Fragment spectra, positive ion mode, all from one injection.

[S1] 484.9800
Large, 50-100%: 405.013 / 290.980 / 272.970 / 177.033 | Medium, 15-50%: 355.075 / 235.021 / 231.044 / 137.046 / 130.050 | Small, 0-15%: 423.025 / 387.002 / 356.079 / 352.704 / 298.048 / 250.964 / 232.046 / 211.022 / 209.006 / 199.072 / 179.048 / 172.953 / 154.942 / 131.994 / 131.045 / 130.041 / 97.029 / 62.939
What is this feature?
Low-mass fragments fit 137.046 C5H5N4O+, 130.050 C5H8NO3+, 97.029 C5H5O2+. RT = 0.4 min

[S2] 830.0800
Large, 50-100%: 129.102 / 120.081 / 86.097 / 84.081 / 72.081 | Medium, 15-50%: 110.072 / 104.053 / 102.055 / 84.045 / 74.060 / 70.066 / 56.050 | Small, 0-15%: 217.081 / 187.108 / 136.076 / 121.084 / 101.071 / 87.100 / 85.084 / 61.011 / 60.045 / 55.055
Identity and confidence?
Low-mass fragments fit 136.076 C8H10NO+, 129.102 C6H13N2O+, 120.081 C8H10N+, 110.072 C5H8N3+, 102.055 C4H8NO2+, 101.071 C4H9N2O+, 86.097 C5H12N+, 84.081 C5H10N+, 84.045 C4H6NO+, 74.060 C3H8NO+, 72.081 C4H10N+, 70.066 C4H8N+, 60.045 C2H6NO+, 56.050 C3H6N+, 55.055 C4H7+. RT = 4.2 min

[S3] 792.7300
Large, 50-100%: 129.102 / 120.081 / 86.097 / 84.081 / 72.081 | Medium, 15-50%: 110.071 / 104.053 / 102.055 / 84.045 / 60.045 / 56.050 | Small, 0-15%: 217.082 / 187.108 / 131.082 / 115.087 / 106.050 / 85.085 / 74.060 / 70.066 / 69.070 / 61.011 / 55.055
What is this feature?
Low-mass fragments fit 131.082 C5H11N2O2+, 129.102 C6H13N2O+, 120.081 C8H10N+, 110.071 C5H8N3+, 106.050 C3H8NO3+, 102.055 C4H8NO2+, 86.097 C5H12N+, 84.081 C5H10N+, 84.045 C4H6NO+, 74.060 C3H8NO+, 72.081 C4H10N+, 70.066 C4H8N+, 60.045 C2H6NO+, 56.050 C3H6N+, 55.055 C4H7+. RT = 4.3 min

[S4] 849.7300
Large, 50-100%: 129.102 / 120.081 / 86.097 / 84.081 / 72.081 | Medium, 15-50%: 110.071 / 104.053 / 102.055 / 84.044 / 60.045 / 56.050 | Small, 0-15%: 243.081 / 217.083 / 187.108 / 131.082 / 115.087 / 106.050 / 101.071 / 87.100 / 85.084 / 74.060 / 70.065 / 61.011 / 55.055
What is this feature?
Low-mass fragments fit 131.082 C5H11N2O2+, 129.102 C6H13N2O+, 120.081 C8H10N+, 115.087 C5H11N2O+, 110.071 C5H8N3+, 102.055 C4H8NO2+, 86.097 C5H12N+, 84.081 C5H10N+, 84.044 C4H6NO+, 74.060 C3H8NO+, 72.081 C4H10N+, 70.065 C4H8N+, 60.045 C2H6NO+, 56.050 C3H6N+, 55.055 C4H7+. RT = 4.3 min

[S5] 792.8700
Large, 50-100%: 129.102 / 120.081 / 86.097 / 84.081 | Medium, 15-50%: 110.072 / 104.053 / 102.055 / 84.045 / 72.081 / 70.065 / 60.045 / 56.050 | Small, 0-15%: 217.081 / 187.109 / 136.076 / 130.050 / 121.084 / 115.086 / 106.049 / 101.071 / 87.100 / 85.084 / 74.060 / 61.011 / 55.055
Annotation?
Low-mass fragments fit 129.102 C6H13N2O+, 120.081 C8H10N+, 115.086 C5H11N2O+, 110.072 C5H8N3+, 102.055 C4H8NO2+, 86.097 C5H12N+, 84.081 C5H10N+, 84.045 C4H6NO+, 74.060 C3H8NO+, 72.081 C4H10N+, 70.065 C4H8N+, 60.045 C2H6NO+, 56.050 C3H6N+, 55.055 C4H7+. RT = 4.4 min

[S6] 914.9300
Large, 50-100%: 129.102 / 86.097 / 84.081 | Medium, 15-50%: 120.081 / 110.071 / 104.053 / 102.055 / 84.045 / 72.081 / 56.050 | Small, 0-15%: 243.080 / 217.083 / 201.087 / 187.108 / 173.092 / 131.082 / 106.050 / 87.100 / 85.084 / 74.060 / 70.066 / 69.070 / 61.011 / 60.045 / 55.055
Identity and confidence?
Low-mass fragments fit 129.102 C6H13N2O+, 120.081 C8H10N+, 110.071 C5H8N3+, 106.050 C3H8NO3+, 102.055 C4H8NO2+, 86.097 C5H12N+, 84.081 C5H10N+, 84.045 C4H6NO+, 74.060 C3H8NO+, 72.081 C4H10N+, 70.066 C4H8N+, 60.045 C2H6NO+, 56.050 C3H6N+, 55.055 C4H7+. RT = 4.4 min

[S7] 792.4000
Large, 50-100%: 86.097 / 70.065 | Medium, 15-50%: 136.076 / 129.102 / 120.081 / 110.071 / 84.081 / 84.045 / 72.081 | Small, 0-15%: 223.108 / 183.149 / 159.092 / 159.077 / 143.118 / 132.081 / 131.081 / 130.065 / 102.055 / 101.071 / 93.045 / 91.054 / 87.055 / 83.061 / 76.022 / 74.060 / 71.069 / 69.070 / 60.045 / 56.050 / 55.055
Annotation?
Low-mass fragments fit 159.092 C10H11N2+, 136.076 C8H10NO+, 131.081 C5H11N2O2+, 130.065 C9H8N+, 129.102 C6H13N2O+, 120.081 C8H10N+, 110.071 C5H8N3+, 102.055 C4H8NO2+, 101.071 C4H9N2O+, 87.055 C3H7N2O+, 86.097 C5H12N+, 84.081 C5H10N+, 84.045 C4H6NO+, 74.060 C3H8NO+, 72.081 C4H10N+, 70.065 C4H8N+, 60.045 C2H6NO+, 56.050 C3H6N+. RT = 4.6 min

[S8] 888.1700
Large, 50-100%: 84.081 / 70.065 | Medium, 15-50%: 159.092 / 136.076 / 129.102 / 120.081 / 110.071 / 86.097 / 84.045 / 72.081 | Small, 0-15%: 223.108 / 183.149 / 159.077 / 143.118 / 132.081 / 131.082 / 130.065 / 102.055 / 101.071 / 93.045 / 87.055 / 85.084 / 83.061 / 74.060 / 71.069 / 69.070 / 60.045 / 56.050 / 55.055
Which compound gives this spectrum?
Low-mass fragments fit 159.092 C10H11N2+, 136.076 C8H10NO+, 131.082 C5H11N2O2+, 130.065 C9H8N+, 129.102 C6H13N2O+, 120.081 C8H10N+, 110.071 C5H8N3+, 102.055 C4H8NO2+, 101.071 C4H9N2O+, 87.055 C3H7N2O+, 86.097 C5H12N+, 84.081 C5H10N+, 84.045 C4H6NO+, 72.081 C4H10N+, 70.065 C4H8N+, 60.045 C2H6NO+, 56.050 C3H6N+. RT = 4.6 min

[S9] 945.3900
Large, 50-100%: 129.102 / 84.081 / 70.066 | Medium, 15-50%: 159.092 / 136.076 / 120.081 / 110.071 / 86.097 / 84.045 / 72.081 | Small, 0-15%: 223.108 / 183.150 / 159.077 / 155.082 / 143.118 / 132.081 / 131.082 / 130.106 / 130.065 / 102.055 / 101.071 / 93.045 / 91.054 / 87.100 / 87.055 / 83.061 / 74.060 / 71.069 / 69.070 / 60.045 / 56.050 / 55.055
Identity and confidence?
Low-mass fragments fit 159.092 C10H11N2+, 136.076 C8H10NO+, 131.082 C5H11N2O2+, 130.065 C9H8N+, 129.102 C6H13N2O+, 120.081 C8H10N+, 110.071 C5H8N3+, 102.055 C4H8NO2+, 101.071 C4H9N2O+, 87.055 C3H7N2O+, 86.097 C5H12N+, 84.081 C5H10N+, 84.045 C4H6NO+, 72.081 C4H10N+, 70.066 C4H8N+, 60.045 C2H6NO+, 56.050 C3H6N+. RT = 4.6 min

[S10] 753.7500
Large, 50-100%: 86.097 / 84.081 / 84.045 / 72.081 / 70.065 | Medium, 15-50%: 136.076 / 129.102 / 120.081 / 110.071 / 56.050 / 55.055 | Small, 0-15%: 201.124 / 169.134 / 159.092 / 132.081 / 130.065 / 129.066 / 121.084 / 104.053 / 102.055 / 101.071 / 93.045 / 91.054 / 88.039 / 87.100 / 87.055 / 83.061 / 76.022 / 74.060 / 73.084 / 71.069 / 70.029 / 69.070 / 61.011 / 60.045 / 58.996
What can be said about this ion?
Low-mass fragments fit 159.092 C10H11N2+, 136.076 C8H10NO+, 130.065 C9H8N+, 129.102 C6H13N2O+, 129.066 C5H9N2O2+, 120.081 C8H10N+, 110.071 C5H8N3+, 102.055 C4H8NO2+, 101.071 C4H9N2O+, 88.039 C3H6NO2+, 87.055 C3H7N2O+, 86.097 C5H12N+, 84.081 C5H10N+, 84.045 C4H6NO+, 83.061 C4H7N2+, 74.060 C3H8NO+, 72.081 C4H10N+, 70.065 C4H8N+, 69.070 C5H9+, 60.045 C2H6NO+, 56.050 C3H6N+, 55.055 C4H7+. RT = 4.6 min

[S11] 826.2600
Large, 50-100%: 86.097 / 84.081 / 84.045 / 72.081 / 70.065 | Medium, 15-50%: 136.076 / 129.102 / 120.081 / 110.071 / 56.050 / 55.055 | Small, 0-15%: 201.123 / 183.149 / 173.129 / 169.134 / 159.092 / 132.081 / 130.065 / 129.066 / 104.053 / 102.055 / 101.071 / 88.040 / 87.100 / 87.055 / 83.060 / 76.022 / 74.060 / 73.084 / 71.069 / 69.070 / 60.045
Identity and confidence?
Low-mass fragments fit 159.092 C10H11N2+, 136.076 C8H10NO+, 129.102 C6H13N2O+, 129.066 C5H9N2O2+, 120.081 C8H10N+, 110.071 C5H8N3+, 102.055 C4H8NO2+, 101.071 C4H9N2O+, 88.040 C3H6NO2+, 87.055 C3H7N2O+, 86.097 C5H12N+, 84.081 C5H10N+, 84.045 C4H6NO+, 74.060 C3H8NO+, 72.081 C4H10N+, 70.065 C4H8N+, 60.045 C2H6NO+, 56.050 C3H6N+, 55.055 C4H7+. RT = 4.7 min

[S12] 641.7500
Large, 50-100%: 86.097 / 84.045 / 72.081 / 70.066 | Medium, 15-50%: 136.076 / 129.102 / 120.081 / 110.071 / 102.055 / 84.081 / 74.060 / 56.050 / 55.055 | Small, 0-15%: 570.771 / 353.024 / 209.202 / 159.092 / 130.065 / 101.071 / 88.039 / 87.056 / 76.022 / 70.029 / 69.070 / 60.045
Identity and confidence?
Low-mass fragments fit 159.092 C10H11N2+, 136.076 C8H10NO+, 129.102 C6H13N2O+, 120.081 C8H10N+, 110.071 C5H8N3+, 102.055 C4H8NO2+, 101.071 C4H9N2O+, 88.039 C3H6NO2+, 87.056 C3H7N2O+, 86.097 C5H12N+, 84.081 C5H10N+, 84.045 C4H6NO+, 74.060 C3H8NO+, 72.081 C4H10N+, 70.066 C4H8N+, 70.029 C3H4NO+, 56.050 C3H6N+, 55.055 C4H7+. RT = 4.9 min

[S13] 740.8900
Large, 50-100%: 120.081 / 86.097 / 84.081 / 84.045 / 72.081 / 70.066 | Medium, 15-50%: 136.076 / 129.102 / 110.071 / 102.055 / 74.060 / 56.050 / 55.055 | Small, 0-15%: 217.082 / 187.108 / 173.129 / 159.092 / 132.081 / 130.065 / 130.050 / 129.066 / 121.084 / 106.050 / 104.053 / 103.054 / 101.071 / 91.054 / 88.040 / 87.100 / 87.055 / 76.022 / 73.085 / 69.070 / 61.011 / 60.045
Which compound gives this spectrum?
Low-mass fragments fit 159.092 C10H11N2+, 136.076 C8H10NO+, 129.102 C6H13N2O+, 120.081 C8H10N+, 110.071 C5H8N3+, 102.055 C4H8NO2+, 101.071 C4H9N2O+, 88.040 C3H6NO2+, 87.055 C3H7N2O+, 86.097 C5H12N+, 84.081 C5H10N+, 84.045 C4H6NO+, 74.060 C3H8NO+, 72.081 C4H10N+, 70.066 C4H8N+, 69.070 C5H9+, 60.045 C2H6NO+, 56.050 C3H6N+, 55.055 C4H7+. RT = 4.9 min

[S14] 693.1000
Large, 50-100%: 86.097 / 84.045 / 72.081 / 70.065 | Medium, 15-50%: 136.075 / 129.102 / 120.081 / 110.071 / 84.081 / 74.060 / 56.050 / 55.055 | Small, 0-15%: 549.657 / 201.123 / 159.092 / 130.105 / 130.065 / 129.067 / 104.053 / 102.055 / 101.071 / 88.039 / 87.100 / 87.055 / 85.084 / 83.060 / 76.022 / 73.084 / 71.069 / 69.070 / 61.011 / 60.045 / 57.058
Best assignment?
Low-mass fragments fit 159.092 C10H11N2+, 130.065 C9H8N+, 129.102 C6H13N2O+, 120.081 C8H10N+, 110.071 C5H8N3+, 102.055 C4H8NO2+, 101.071 C4H9N2O+, 87.055 C3H7N2O+, 86.097 C5H12N+, 84.081 C5H10N+, 84.045 C4H6NO+, 74.060 C3H8NO+, 72.081 C4H10N+, 70.065 C4H8N+, 60.045 C2H6NO+, 56.050 C3H6N+, 55.055 C4H7+. RT = 5.2 min

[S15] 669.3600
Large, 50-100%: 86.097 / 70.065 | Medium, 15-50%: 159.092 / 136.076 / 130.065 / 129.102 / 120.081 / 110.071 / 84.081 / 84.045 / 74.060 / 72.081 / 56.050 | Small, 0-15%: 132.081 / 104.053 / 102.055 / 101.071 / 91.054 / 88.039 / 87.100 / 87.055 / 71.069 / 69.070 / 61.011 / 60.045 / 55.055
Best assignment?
Tentative formulas, best first: C33H53N2O12+ (93% of fragment height). Low-mass fragments fit 159.092 C10H11N2+, 136.076 C8H10NO+, 132.081 C9H10N+, 130.065 C9H8N+, 129.102 C6H13N2O+, 120.081 C8H10N+, 110.071 C5H8N3+, 102.055 C4H8NO2+, 101.071 C4H9N2O+, 88.039 C3H6NO2+, 87.055 C3H7N2O+, 86.097 C5H12N+, 84.081 C5H10N+, 84.045 C4H6NO+, 74.060 C3H8NO+, 72.081 C4H10N+, 70.065 C4H8N+, 69.070 C5H9+, 56.050 C3H6N+, 55.055 C4H7+. RT = 5.3 min

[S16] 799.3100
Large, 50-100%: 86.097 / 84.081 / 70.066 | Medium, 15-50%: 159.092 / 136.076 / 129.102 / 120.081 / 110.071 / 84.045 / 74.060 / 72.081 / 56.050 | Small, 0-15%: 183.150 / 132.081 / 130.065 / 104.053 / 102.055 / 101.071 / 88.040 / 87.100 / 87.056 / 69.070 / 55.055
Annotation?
Low-mass fragments fit 159.092 C10H11N2+, 136.076 C8H10NO+, 132.081 C9H10N+, 130.065 C9H8N+, 129.102 C6H13N2O+, 120.081 C8H10N+, 110.071 C5H8N3+, 102.055 C4H8NO2+, 101.071 C4H9N2O+, 88.040 C3H6NO2+, 87.056 C3H7N2O+, 86.097 C5H12N+, 84.081 C5H10N+, 84.045 C4H6NO+, 74.060 C3H8NO+, 72.081 C4H10N+, 70.066 C4H8N+, 69.070 C5H9+, 56.050 C3H6N+, 55.055 C4H7+. RT = 5.4 min

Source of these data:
Organism or sample type: Mus musculus
Acquired on: Q Exactive
Preparation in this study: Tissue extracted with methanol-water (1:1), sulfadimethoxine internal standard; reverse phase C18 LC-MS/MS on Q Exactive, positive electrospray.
Material: colon
Method: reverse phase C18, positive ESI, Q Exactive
Extract: methanol-water (1:1)
Dataset: ABX 3D Mouse Plates 1-16
